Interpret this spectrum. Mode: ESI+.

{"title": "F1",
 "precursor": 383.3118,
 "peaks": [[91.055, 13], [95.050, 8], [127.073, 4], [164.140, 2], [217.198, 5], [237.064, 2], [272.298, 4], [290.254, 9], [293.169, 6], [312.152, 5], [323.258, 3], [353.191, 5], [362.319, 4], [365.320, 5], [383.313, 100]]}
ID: Tentative composition C21H44NaO4+. Another ion of the same compound would help confirm this. tR 7.5 min.

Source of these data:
Source: Homo sapiens
Mass spectrometer: maXis
Preparation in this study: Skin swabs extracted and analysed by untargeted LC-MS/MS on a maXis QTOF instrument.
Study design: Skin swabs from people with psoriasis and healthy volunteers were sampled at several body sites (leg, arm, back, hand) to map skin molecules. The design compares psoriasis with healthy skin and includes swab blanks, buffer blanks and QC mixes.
Sample: material: skin swab; clinical group: healthy
Data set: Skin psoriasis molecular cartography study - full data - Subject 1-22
Keywords: Skin, Psoriasis
